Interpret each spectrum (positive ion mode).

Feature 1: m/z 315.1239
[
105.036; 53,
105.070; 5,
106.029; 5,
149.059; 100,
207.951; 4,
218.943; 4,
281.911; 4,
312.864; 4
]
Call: [M+H]+ of C18H18O5; best candidate, uncertain: Diethylene glycol dibenzoate, O=C(OCCOCCOC(=O)c1ccccc1)c1ccccc1. (p = 0.69). RT = 3.4 min.
Chance of each structure for C18H18O5 [M+H]+: Diethylene glycol dibenzoate, O=C(OCCOCCOC(=O)c1ccccc1)c1ccccc1 69%; none of these 31%
Fragment ions: 149.059 = C9H9O2+; 105.070 = C8H9+

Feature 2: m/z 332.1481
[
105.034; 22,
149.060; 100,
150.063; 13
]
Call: Likely Diethylene glycol dibenzoate, O=C(OCCOCCOC(=O)c1ccccc1)c1ccccc1 or a close isomer (C18H18O5, [M+NH4]+). Class: Benzene and substituted derivatives. (p = 0.89). RT = 0.1 min.
Chance of each structure for C18H18O5 [M+NH4]+: Diethylene glycol dibenzoate, O=C(OCCOCCOC(=O)c1ccccc1)c1ccccc1 48%; none of these 52%
Fragment ions: 149.060 = C9H9O2+; 105.034 = C7H5O+

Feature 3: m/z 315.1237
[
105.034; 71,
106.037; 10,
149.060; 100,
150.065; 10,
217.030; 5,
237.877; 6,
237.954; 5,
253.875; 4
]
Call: [M+H]+ of C18H18O5, probably Diethylene glycol dibenzoate, O=C(OCCOCCOC(=O)c1ccccc1)c1ccccc1. A better scan would help confirm this. (p = 0.83). RT = 3.9 min.
Chance of each structure for C18H18O5 [M+H]+: Diethylene glycol dibenzoate, O=C(OCCOCCOC(=O)c1ccccc1)c1ccccc1 83%; none of these 17%
Fragment ions: 149.060 = C9H9O2+; 105.034 = C7H5O+ benzoyl

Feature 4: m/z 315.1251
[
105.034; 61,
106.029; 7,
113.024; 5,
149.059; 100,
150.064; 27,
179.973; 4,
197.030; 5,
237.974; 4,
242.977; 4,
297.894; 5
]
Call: Likely Diethylene glycol dibenzoate, O=C(OCCOCCOC(=O)c1ccccc1)c1ccccc1 or a close isomer (C18H18O5, [M+H]+). (p = 0.86). RT = 1.8 min.
Chance of each structure for C18H18O5 [M+H]+: Diethylene glycol dibenzoate, O=C(OCCOCCOC(=O)c1ccccc1)c1ccccc1 43%; none of these 57%
Fragment ions: 149.059 = C9H9O2+; 113.024 = C5H5O3+; 105.034 = C7H5O+

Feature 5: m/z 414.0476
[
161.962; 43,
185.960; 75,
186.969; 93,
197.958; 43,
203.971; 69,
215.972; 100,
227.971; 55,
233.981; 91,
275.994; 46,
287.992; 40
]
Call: Reads as inorganic or metal-containing ion. (p = 0.80). RT = 1.2 min

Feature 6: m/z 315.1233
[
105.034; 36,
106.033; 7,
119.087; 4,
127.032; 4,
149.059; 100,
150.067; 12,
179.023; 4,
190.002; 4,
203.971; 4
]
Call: [M+H]+ of C18H18O5, probably Diethylene glycol dibenzoate, O=C(OCCOCCOC(=O)c1ccccc1)c1ccccc1. A better scan would help confirm this. (p = 0.86). RT = 1.2 min.
Chance of each structure for C18H18O5 [M+H]+: Diethylene glycol dibenzoate, O=C(OCCOCCOC(=O)c1ccccc1)c1ccccc1 86%; none of these 14%
Fragment ions: 149.059 = C9H9O2+; 119.087 = C9H11+; 105.034 = C7H5O+ benzoyl

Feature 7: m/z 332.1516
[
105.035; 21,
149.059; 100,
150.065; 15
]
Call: [M+NH4]+ of C18H18O5, probably Diethylene glycol dibenzoate, O=C(OCCOCCOC(=O)c1ccccc1)c1ccccc1. Class: Benzene and substituted derivatives. A better scan would help confirm this. (p = 0.85). RT = 4.1 min.
Chance of each structure for C18H18O5 [M+NH4]+: Diethylene glycol dibenzoate, O=C(OCCOCCOC(=O)c1ccccc1)c1ccccc1 85%; none of these 15%
Fragment ions: 149.059 = C9H9O2+

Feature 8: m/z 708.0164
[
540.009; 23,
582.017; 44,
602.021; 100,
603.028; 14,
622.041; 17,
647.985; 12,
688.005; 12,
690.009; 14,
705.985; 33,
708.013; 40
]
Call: Neutral losses: H2O to 690.009, HF to 688.005. No confident formula. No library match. RT = 0.8 min

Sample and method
Organism listed for the study: Colostethus panamansis
Mass spectrometer: maXis
Study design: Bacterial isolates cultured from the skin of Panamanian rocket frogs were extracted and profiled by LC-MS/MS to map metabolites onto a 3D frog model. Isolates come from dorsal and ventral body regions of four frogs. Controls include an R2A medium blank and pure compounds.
Setting: dorsal skin
Medium: R2A broth
Extract: ethyl acetate
Project: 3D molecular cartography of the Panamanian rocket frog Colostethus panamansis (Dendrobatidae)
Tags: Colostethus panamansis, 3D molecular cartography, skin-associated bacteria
